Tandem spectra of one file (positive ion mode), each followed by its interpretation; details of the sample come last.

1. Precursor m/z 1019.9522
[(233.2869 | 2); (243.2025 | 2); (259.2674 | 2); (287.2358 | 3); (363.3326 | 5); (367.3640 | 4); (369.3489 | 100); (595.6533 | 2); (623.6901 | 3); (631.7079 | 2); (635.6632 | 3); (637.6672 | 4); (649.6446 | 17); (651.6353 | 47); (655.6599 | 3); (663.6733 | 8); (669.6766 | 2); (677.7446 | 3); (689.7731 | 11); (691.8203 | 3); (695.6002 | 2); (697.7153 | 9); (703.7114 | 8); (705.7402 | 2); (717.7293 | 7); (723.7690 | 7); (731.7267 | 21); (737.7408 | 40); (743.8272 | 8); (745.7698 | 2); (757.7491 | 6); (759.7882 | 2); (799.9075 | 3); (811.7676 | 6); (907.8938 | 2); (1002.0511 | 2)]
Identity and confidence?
Tentative composition C72H123O2+. This scan alone may not settle the call. RT 1756 s.

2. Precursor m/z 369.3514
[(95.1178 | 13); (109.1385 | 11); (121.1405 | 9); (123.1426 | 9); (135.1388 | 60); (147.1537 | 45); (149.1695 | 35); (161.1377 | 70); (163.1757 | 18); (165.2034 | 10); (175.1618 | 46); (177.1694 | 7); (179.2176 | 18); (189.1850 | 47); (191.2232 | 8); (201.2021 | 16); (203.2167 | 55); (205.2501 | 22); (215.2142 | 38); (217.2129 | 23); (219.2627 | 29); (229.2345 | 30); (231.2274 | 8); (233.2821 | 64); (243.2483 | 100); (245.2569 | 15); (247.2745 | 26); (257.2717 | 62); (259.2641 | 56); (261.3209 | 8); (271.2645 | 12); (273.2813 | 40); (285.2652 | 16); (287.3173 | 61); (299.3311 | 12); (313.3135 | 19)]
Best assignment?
Ion formula C27H45+; adduct and structure open. This scan alone may not settle the call. Much of the strong signal is not assigned to this ion. RT 1757 s.

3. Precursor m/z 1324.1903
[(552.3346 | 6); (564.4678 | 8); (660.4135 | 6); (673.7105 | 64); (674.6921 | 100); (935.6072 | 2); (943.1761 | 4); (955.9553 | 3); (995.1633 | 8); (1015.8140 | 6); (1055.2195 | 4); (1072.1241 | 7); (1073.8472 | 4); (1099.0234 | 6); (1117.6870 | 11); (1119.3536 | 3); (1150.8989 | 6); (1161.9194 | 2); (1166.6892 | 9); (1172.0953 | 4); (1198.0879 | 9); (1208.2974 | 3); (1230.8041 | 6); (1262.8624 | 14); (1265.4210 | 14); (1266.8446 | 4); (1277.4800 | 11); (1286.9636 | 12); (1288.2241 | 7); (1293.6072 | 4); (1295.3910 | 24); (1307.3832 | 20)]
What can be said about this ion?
Tentative composition C90H156NaO4+. This ion alone may not settle the call. Much of the strong signal is not assigned to this ion. RT 1757 s.

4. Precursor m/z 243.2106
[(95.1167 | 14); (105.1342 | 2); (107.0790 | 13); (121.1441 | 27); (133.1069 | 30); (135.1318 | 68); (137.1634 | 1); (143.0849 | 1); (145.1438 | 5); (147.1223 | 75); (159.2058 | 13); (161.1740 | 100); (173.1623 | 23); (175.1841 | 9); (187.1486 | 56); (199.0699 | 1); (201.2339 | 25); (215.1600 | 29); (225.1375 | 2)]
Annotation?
Ion formula C18H27+; adduct and structure open. This scan alone may not settle the call. Much of the strong signal is not assigned to this ion. RT 1758 s.

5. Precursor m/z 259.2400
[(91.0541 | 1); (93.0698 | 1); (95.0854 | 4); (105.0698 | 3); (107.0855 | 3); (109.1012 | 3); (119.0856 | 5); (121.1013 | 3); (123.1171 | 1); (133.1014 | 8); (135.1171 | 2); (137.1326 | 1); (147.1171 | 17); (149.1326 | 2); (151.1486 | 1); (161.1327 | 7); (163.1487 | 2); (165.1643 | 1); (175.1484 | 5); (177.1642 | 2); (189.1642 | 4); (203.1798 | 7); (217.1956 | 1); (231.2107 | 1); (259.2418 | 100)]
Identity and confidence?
Fragments with one fitting formula: 123.1171 C9H15+, 109.1012 C8H13+, 105.0698 C8H9+, 95.0854 C7H11+, 93.0698 C7H9+. Formula: undetermined. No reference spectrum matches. RT 1760 s.

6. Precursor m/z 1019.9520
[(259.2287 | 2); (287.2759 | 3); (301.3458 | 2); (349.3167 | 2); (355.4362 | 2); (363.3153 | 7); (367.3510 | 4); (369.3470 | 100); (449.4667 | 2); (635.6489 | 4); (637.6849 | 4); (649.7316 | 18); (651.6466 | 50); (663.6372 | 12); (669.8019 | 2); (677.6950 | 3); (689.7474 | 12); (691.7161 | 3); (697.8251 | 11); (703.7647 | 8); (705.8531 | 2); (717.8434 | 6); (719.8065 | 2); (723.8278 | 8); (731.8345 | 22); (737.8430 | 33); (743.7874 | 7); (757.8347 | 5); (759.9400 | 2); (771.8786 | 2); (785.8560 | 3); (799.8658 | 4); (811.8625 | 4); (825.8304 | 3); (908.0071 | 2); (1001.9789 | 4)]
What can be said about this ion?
Tentative composition C72H123O2+. This scan alone may not settle the call. RT 1765 s.

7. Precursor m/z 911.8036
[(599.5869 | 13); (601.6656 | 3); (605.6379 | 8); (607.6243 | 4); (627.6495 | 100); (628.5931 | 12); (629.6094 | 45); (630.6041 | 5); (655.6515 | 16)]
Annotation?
Tentative composition C59H107O6+. This scan alone may not settle the call. RT 1766 s.

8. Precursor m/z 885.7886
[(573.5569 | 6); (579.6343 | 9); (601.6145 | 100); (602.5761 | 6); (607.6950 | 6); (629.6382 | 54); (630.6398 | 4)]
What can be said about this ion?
Ion formula C55H106NaO6+; adduct and structure open. This scan alone may not settle the call. RT 1769 s.

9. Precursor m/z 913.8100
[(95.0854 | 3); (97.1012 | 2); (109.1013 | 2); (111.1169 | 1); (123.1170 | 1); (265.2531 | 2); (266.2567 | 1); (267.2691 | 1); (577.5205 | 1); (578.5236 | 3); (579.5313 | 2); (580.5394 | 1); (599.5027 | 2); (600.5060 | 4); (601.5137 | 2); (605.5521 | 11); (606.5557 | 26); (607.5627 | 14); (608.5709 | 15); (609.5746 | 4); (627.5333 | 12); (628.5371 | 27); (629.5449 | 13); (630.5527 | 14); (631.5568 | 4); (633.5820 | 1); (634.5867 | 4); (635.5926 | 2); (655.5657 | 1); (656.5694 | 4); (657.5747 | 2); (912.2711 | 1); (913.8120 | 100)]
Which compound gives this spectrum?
Tentative composition C57H108NaO6+. What was isolated is the M+2 isotope of that ion. RT 1769 s.

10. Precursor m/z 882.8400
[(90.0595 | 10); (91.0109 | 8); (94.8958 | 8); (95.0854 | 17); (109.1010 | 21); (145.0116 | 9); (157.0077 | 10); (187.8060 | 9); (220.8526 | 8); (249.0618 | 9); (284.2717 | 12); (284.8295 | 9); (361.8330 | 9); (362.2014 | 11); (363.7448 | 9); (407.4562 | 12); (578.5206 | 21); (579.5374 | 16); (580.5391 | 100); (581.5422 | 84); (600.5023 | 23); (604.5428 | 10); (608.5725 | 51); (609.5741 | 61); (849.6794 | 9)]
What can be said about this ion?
Tentative composition C55H110NO6+. What was isolated is the M+2 isotope of that ion. RT 1769 s.

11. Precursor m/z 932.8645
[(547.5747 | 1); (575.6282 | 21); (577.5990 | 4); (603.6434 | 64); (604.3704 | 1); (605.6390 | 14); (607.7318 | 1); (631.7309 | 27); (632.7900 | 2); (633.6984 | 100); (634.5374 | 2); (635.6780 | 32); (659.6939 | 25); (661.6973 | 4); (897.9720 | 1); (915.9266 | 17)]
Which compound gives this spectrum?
Tentative composition C59H114NO6+. RT 1771 s.

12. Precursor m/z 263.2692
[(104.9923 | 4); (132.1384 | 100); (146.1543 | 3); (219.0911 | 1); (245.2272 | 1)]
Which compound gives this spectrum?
Tentative composition C14H35N2O2+. (p = 0.74). RT 1772 s.
Assigned peaks: 132.1384 C7H18NO+

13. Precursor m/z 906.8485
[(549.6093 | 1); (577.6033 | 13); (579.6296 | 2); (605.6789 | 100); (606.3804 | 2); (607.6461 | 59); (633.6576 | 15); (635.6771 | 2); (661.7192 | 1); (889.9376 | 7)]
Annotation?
Tentative composition C57H112NO6+. RT 1774 s.

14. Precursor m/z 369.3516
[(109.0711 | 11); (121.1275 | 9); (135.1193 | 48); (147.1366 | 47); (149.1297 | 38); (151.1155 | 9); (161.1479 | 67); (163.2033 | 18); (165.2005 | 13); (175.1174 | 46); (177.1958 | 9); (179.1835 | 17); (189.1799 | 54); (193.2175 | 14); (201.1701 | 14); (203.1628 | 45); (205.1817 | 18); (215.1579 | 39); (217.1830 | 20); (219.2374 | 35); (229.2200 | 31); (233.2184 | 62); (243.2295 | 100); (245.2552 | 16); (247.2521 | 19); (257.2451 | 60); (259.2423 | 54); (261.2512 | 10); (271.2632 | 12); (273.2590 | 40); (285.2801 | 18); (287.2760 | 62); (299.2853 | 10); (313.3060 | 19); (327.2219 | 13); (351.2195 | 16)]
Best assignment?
Ion formula C27H45+; adduct and structure open. This scan alone may not settle the call. Much of the strong signal is not assigned to this ion. RT 1777 s.

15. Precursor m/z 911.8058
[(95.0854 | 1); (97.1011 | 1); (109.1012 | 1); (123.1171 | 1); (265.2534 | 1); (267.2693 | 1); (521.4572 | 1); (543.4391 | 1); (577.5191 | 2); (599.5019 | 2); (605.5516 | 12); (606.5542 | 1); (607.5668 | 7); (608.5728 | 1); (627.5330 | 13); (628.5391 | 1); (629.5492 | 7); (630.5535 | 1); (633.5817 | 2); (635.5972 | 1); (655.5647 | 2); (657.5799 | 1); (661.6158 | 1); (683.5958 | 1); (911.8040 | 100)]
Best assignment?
Ion C57H108NaO6+, likely [M+Na]+ of C57H108O6; structure open. Likely class: Glycerolipids. (p = 0.87). RT 1778 s.
Assigned peaks: 911.8040 C57H108NaO6+ precursor | 683.5958 C43H80NaO4+ | 661.6158 C43H81O4+ | 655.5647 C41H76NaO4+ | 627.5330 C39H72NaO4+ | 599.5019 C37H68NaO4+ | 543.4391 C33H60NaO4+ | 267.2693 C18H35O+ | 265.2534 C18H33O+ | 123.1171 C9H15+ | 109.1012 C8H13+ | 97.1011 C7H13+ | 95.0854 C7H11+

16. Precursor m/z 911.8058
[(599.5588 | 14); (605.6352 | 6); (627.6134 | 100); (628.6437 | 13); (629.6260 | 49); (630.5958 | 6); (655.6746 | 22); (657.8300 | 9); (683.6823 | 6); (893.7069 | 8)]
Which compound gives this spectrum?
Ion formula C57H108NaO6+; adduct and structure open. This scan alone may not settle the call. RT 1779 s.

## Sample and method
Instrument: LTQ Velos ETD
Study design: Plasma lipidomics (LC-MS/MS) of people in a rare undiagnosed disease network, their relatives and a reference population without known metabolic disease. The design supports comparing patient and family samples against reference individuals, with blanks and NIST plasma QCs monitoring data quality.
Method: LC-MS/MS lipidomics positive mode
Run type: pooled QC
Project: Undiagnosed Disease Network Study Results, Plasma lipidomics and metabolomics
